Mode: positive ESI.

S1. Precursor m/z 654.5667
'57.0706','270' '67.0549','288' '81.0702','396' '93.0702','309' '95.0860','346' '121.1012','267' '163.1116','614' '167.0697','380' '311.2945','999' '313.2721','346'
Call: Fragments with one fitting formula: 163.1116 C11H15O+, 95.0860 C7H11+, 93.0702 C7H9+, 81.0702 C6H9+, 67.0549 C5H7+, 57.0706 C4H9+. No formula scored well. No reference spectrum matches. It comes off at 9.1 min.

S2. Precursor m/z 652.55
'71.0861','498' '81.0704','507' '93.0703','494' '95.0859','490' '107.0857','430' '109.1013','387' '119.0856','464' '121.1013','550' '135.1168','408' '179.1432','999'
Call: Fragments with one fitting formula: 119.0856 C9H11+, 109.1013 C8H13+, 107.0857 C8H11+, 95.0859 C7H11+, 93.0703 C7H9+, 81.0704 C6H9+, 71.0861 C5H11+. No formula scored well. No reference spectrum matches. It comes off at 9.2 min.

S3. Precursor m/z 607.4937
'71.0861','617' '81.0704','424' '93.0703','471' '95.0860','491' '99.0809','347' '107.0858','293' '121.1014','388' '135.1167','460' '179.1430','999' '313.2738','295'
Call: Fragments with one fitting formula: 107.0858 C8H11+, 99.0809 C6H11O+, 95.0860 C7H11+, 93.0703 C7H9+, 81.0704 C6H9+, 71.0861 C5H11+. No formula scored well. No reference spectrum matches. It comes off at 9.2 min.

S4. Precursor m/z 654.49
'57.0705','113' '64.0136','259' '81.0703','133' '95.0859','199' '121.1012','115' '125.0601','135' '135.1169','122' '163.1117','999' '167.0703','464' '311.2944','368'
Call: Fragments with one fitting formula: 163.1117 C11H15O+, 125.0601 C7H9O2+, 95.0859 C7H11+, 81.0703 C6H9+, 57.0705 C4H9+. No formula scored well. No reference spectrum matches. It comes off at 9.2 min.

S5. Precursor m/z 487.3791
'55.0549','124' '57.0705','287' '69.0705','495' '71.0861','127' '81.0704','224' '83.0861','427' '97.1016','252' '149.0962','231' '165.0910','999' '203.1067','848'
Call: Fragments with one fitting formula: 149.0962 C10H13O+, 97.1016 C7H13+, 83.0861 C6H11+, 81.0704 C6H9+, 71.0861 C5H11+, 69.0705 C5H9+, 57.0705 C4H9+, 55.0549 C4H7+. No formula scored well. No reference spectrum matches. It comes off at 9.2 min.

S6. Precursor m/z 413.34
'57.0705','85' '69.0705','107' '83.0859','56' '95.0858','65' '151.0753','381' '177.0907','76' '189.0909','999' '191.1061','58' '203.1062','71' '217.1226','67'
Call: Fragments with one fitting formula: 95.0858 C7H11+, 83.0859 C6H11+, 69.0705 C5H9+, 57.0705 C4H9+. No formula scored well. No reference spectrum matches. It comes off at 9.2 min.

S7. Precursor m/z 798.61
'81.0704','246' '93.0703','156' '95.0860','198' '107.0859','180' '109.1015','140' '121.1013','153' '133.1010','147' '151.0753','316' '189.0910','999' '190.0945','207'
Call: Fragments with one fitting formula: 109.1015 C8H13+, 107.0859 C8H11+, 95.0860 C7H11+, 93.0703 C7H9+, 81.0704 C6H9+. No formula scored well. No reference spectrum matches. It comes off at 9.3 min.

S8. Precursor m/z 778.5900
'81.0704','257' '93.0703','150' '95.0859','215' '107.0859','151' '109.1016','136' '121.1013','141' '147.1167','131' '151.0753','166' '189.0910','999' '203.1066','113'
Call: Fragments with one fitting formula: 109.1016 C8H13+, 107.0859 C8H11+, 95.0859 C7H11+, 93.0703 C7H9+, 81.0704 C6H9+. No formula scored well. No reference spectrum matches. It comes off at 9.3 min.

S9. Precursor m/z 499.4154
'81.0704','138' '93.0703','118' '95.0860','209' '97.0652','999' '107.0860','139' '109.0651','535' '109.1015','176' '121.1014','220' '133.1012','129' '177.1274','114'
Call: Fragments with one fitting formula: 109.1015 C8H13+, 109.0651 C7H9O+, 107.0860 C8H11+, 97.0652 C6H9O+, 95.0860 C7H11+, 93.0703 C7H9+, 81.0704 C6H9+. No formula scored well. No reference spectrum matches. It comes off at 9.3 min.

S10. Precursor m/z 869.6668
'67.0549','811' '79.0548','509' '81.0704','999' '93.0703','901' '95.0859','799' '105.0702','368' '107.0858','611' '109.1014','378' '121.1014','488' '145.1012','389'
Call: Fragments with one fitting formula: 109.1014 C8H13+, 107.0858 C8H11+, 105.0702 C8H9+, 95.0859 C7H11+, 93.0703 C7H9+, 81.0704 C6H9+, 79.0548 C6H7+, 67.0549 C5H7+. No formula scored well. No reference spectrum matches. It comes off at 9.4 min.

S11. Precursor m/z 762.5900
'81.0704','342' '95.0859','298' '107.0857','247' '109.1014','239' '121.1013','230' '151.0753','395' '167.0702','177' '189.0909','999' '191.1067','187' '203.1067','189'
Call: Fragments with one fitting formula: 109.1014 C8H13+, 107.0857 C8H11+, 95.0859 C7H11+, 81.0704 C6H9+. No formula scored well. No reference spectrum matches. It comes off at 9.4 min.

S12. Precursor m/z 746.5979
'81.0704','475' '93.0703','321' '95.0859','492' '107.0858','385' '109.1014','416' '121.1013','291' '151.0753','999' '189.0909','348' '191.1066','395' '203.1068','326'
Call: Fragments with one fitting formula: 109.1014 C8H13+, 107.0858 C8H11+, 95.0859 C7H11+, 93.0703 C7H9+, 81.0704 C6H9+. No formula scored well. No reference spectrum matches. It comes off at 9.4 min.

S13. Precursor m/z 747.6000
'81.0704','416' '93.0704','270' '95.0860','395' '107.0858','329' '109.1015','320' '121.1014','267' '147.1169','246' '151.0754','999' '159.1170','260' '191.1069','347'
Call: Fragments with one fitting formula: 159.1170 C12H15+, 109.1015 C8H13+, 107.0858 C8H11+, 95.0860 C7H11+, 93.0704 C7H9+, 81.0704 C6H9+. No formula scored well. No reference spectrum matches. It comes off at 9.5 min.

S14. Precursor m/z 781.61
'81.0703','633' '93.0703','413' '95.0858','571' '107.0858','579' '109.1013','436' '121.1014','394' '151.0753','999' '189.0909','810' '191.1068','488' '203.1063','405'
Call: Fragments with one fitting formula: 109.1013 C8H13+, 107.0858 C8H11+, 95.0858 C7H11+, 93.0703 C7H9+, 81.0703 C6H9+. No formula scored well. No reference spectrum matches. It comes off at 9.5 min.

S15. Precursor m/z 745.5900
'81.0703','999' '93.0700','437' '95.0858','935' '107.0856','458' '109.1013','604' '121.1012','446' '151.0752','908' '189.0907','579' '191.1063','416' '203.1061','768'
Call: Fragments with one fitting formula: 109.1013 C8H13+, 107.0856 C8H11+, 95.0858 C7H11+, 93.0700 C7H9+, 81.0703 C6H9+. No formula scored well. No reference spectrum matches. It comes off at 9.5 min.

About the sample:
Organism: Euphorbiaceae
Instrument: Q-Exactive Plus
Preparation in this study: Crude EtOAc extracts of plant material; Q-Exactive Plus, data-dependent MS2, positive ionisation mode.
Sample: material: plant crude extract; setting: New Caledonia; extract: ethyl acetate; method: Q-Exactive Plus, ddMS2, positive mode
Data set: New Caledonian Euphorbiaceae part1
